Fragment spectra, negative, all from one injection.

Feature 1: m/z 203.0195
57.0345, 4% (C3H5O-)
69.0344, 79% (C4H5O-)
71.0137, 53% (C3H3O2-)
72.9929, 10% (C2HO3-)
75.0087, 4% (C2H3O3-)
79.0188, 15% (C5H3O-)
85.0294, 10% (C4H5O2-)
87.0086, 13% (C3H3O3-)
95.0137, 10% (C5H3O2-)
97.0293, 99% (C5H5O2-)
111.0089, 5% (C5H3O3- (loss of C2H4O4))
113.0243, 6% (C5H5O3- (loss of C2H2O4))
115.0034, 8% (C4H3O4- (loss of C3H4O3))
115.0400, 5% (C5H7O3- (loss of C2O4))
123.0087, 5%
141.0192, 29% (C6H5O4- (loss of CH2O3))
159.0298, 4% (C6H7O5- (loss of CO2))
203.0197, 100% (precursor)
[M-H]- of C7H8O7; best candidate, uncertain: Daucic acid, O=C(O)C1=CC(O)C(O)C(C(=O)O)O1. Energy setting: 27.5.
Candidates for C7H8O7 [M-H]-, with the chance of each: Daucic acid, O=C(O)C1=CC(O)C(O)C(C(=O)O)O1 (0.62) | O=C(O)CC(O)C1OC(=O)C(O)=C1O (0.04) | not listed (0.34)

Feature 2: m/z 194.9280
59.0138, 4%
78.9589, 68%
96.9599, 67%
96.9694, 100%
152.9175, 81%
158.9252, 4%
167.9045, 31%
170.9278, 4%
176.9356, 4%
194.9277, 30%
Likely inorganic or metal-containing ion. Energy setting: 27.5.

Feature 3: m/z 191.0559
57.0345, 7% (C3H5O-)
59.0138, 5% (C2H3O2- acetate or sugar cross-ring ion)
67.0189, 4% (C4H3O-)
71.0137, 2%
83.0502, 2%
85.0294, 52% (C4H5O2-)
87.0086, 46% (C3H3O3-)
93.0343, 11% (C6H5O- (loss of CH6O5))
109.0295, 2%
111.0087, 75% (C5H3O3- (loss of C2H8O3))
111.0450, 3% (C6H7O2- (loss of CH4O4))
127.0398, 7% (C6H7O3- (loss of CH2O2 + H2O))
129.0189, 4% (C5H5O4- (loss of C2H6O2))
173.0455, 3%
191.0560, 100% (precursor)
Likely Quinic acid, O=C(O)C1(O)CC(O)C(O)C(O)C1 (C7H12O6, [M-H]-). Likely class: Organooxygen compounds. Energy setting: 27.5.
Candidates for C7H12O6 [M-H]-, with the chance of each: Quinic acid, O=C(O)C1(O)CC(O)C(O)C(O)C1 (0.82) | not listed (0.18)

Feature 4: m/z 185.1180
59.0139, 1%
69.9646, 1%
78.9592, 4%
79.0817, 1%
83.0503, 1%
96.9695, 2%
113.0974, 1%
149.0972, 1%
155.1077, 32% (C9H15O2- (loss of CH2O))
167.1076, 33% (C10H15O2- (loss of H2O))
175.1197, 1%
185.1181, 100% (precursor)
Tentatively the lipid FA 10:1;O (C10H18O3, [M-H]-). Energy setting: 27.5.

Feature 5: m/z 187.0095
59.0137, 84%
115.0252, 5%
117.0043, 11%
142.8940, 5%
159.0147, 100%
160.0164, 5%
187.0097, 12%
Mass differences fit CO to 159.0147. Energy setting: 27.5.

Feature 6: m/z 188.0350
144.0454, 100% (C9H6NO- (loss of CO2))
145.0490, 4%
188.0352, 2% (precursor)
C10H6NO3-; most likely C10H7NO3 as [M-H]-. No structure assigned. Energy setting: 27.5.
Candidates for C10H7NO3 [M-H]-, with the chance of each: Kynurenic acid, O=C(O)c1cc(=O)c2ccccc2[nH]1 (0.30) | alpha-cyano-4-hydroxycinnamic acid, N#CC(=Cc1ccc(O)cc1)C(=O)O (0.06) | 8-hydroxy-2-quinolinecarboxylic acid, O=C(O)c1ccc2cccc(O)c2n1 (0.05) | 2-cyano-3-(3-hydroxyphenyl)-2-propenoic acid, N#CC(=Cc1cccc(O)c1)C(=O)O (0.04) | not listed (0.55)

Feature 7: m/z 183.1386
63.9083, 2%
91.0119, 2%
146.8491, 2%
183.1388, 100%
C11H19O2-; most likely C11H20O2 as [M-H]-. No structure assigned. Energy setting: 27.5.

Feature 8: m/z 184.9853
78.9589, 83% (O3P-)
96.9694, 100% (H2O4P- (loss of C3H4O3))
184.9855, 8% (precursor)
[M-H]- of C3H7O7P; best candidate, uncertain: 3-phosphoglyceric acid, O=C(O)C(O)COP(=O)(O)O. Energy setting: 27.5.
Candidates for C3H7O7P [M-H]-, with the chance of each: 3-phosphoglyceric acid, O=C(O)C(O)COP(=O)(O)O (0.59) | 2-phosphoglyceric acid, O=C(O)C(CO)OP(=O)(O)O (0.22) | phosphono 2,3-dihydroxypropanoate, O=C(OP(=O)(O)O)C(O)CO (0.03) | not listed (0.16)

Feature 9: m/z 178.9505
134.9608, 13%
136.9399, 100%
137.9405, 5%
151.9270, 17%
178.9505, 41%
Likely inorganic or metal-containing ion. Energy setting: 27.5.

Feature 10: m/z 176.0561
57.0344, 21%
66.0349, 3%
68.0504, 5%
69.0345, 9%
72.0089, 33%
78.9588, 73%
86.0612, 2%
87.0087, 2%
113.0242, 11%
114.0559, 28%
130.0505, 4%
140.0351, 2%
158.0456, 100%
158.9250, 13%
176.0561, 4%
Mass differences fit H2O to 158.0456. Fragments with one fitting formula: 158.0456 C6H8NO4-, 114.0559 C5H8NO2-, 113.0242 C5H5O3-, 72.0089 C2H2NO2-, 69.0345 C4H5O-, 57.0344 C3H5O-. Energy setting: 27.5.

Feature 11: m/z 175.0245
69.0344, 14% (C4H5O-)
85.0294, 4%
87.0086, 100% (C3H3O3- (loss of C3H4O3))
88.0121, 2%
113.0243, 6% (C5H5O3- (loss of CH2O3))
157.0143, 2%
Ion formula probably C6H7O6-. This spectrum alone may not be enough to confirm it. Energy setting: 27.5.

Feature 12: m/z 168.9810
71.0137, 100% (C3H3O2- (loss of H2O4S))
72.0171, 2%
78.9589, 5%
80.9651, 37% (HO3S- (loss of C3H4O3))
87.0085, 3%
106.9810, 3%
150.9705, 60% (C3H3O5S- (loss of H2O))
168.9810, 66% (precursor)
Likely 3-sulfolactic acid, O=C(O)C(O)CS(=O)(=O)O (C3H6O6S, [M-H]-). Energy setting: 27.5.
Candidates for C3H6O6S [M-H]-, with the chance of each: 3-sulfolactic acid, O=C(O)C(O)CS(=O)(=O)O (0.77) | not listed (0.23)

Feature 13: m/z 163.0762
119.0499, 9% (C8H7O- (loss of C2H4O))
121.0293, 3%
147.0452, 3%
148.0528, 100% (C9H8O2-•)
149.0561, 6%
163.0759, 5% (precursor)
C10H11O2-; most likely C10H12O2 as [M-H]-. No structure assigned. Likely class: Phenols. Energy setting: 27.5.
Candidates for C10H12O2 [M-H]-, with the chance of each: Isoeugenol, CC=Cc1ccc(O)c(OC)c1 (0.24) | Chavibetol, C=CCc1ccc(OC)c(O)c1 (0.11) | o-Eugenol, C=CCc1cccc(OC)c1O (0.04) | not listed (0.61)

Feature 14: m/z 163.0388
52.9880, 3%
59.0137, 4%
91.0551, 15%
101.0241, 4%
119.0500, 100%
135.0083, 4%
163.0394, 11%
Mass differences fit CO2 to 119.0500. Fragments with one fitting formula: 91.0551 C7H7-. Energy setting: 27.5.

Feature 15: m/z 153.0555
96.9600, 4%
108.0218, 4%
109.0294, 30% (C6H5O2- (loss of C2H4O))
110.0009, 5%
123.0451, 100% (C7H7O2- (loss of CH2O))
124.0401, 7%
124.0487, 3%
137.9962, 3%
153.0554, 17% (precursor)
[M-H]- of C8H10O3; best candidate, uncertain: Hydroxytyrosol, OCCc1ccc(O)c(O)c1. Likely class: Phenols. Energy setting: 27.5.
Candidates for C8H10O3 [M-H]-, with the chance of each: Hydroxytyrosol, OCCc1ccc(O)c(O)c1 (0.67) | 5-hydroxy-2-oxabicyclo[3.3.1]non-7-en-6-one, O=C1C=CC2CC1(O)CCO2 (0.06) | 4-hydroxy-4-(2-hydroxyethyl)cyclohexa-2,5-dien-1-one, O=C1C=CC(O)(CCO)C=C1 (0.04) | not listed (0.23)

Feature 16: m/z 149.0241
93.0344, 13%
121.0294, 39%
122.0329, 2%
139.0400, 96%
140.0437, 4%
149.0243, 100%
Ion formula probably C8H5O3-. This spectrum alone may not be enough to confirm it. Energy setting: 27.5.

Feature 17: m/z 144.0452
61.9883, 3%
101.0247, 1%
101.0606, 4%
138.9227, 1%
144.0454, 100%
Ion formula probably C9H6NO-. Energy setting: 27.5.

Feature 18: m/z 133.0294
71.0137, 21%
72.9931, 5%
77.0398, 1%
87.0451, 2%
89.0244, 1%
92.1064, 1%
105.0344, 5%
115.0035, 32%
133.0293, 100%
C8H5O2-; most likely C8H6O2 as [M-H]-. No structure assigned. Energy setting: 27.5.

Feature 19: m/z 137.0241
81.0345, 3% (C5H5O- (loss of C2O2))
93.0343, 2% (C6H5O- (loss of CO2))
108.0217, 4% (C6H4O2-•)
109.0295, 3% (C6H5O2- (loss of CO))
119.0136, 1%
137.0243, 100% (precursor)
Tentatively 3,4-Dihydroxybenzaldehyde, O=Cc1ccc(O)c(O)c1 or a related isomer (C7H6O3, [M-H]-). Likely class: Organooxygen compounds. Energy setting: 27.5.
Candidates for C7H6O3 [M-H]-, with the chance of each: 3,4-Dihydroxybenzaldehyde, O=Cc1ccc(O)c(O)c1 (0.38) | 4,5-dihydroxycyclohepta-2,4,6-trien-1-one, O=c1ccc(O)c(O)cc1 (0.07) | 2,3-Dihydroxybenzaldehyde, O=Cc1cccc(O)c1O (0.07) | 3,4-dihydroxycyclohepta-2,4,6-trien-1-one, O=c1cccc(O)c(O)c1 (0.06) | 3H-1,2-benzodioxol-7-ol, Oc1cccc2c1OOC2 (0.04) | not listed (0.38)

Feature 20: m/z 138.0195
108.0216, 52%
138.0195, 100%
C6H4NO3-; most likely C6H5NO3 as [M-H]-. No structure assigned. Energy setting: 27.5.

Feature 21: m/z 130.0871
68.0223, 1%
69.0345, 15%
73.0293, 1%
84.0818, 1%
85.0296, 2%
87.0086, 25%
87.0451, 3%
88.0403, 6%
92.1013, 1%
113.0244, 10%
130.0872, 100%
C6H12NO2-; most likely C6H13NO2 as [M-H]-. No structure assigned. Energy setting: 27.5.

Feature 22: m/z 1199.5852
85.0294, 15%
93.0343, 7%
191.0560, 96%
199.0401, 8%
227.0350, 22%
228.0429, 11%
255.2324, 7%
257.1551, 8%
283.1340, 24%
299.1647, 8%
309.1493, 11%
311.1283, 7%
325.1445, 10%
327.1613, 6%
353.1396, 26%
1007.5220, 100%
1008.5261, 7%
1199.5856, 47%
Fragments with one fitting formula: 93.0343 C6H5O-, 85.0294 C4H5O2-. Energy setting: 27.5.

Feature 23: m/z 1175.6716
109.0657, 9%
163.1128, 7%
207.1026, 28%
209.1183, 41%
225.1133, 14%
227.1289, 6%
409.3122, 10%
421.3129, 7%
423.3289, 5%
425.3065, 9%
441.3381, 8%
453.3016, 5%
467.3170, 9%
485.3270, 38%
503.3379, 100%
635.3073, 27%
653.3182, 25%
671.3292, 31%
Fragments with one fitting formula: 163.1128 C11H15O-, 109.0657 C7H9O-. Energy setting: 27.5.

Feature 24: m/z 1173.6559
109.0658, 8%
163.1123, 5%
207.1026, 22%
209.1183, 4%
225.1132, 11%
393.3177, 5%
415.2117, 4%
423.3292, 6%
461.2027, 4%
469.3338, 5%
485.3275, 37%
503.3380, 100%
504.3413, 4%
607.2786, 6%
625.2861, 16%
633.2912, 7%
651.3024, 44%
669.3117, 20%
Fragments with one fitting formula: 163.1123 C11H15O-, 109.0658 C7H9O-. Energy setting: 27.5.

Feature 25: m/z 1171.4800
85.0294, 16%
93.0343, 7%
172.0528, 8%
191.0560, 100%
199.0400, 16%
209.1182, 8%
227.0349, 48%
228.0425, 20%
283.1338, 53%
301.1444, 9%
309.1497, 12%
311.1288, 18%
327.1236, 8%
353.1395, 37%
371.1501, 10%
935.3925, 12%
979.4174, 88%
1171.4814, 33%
Fragments with one fitting formula: 93.0343 C6H5O-, 85.0294 C4H5O2-. Energy setting: 27.5.

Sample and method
Organism listed for the study: Nerium oleander
Mass spectrometer: Q Exactive
Dataset: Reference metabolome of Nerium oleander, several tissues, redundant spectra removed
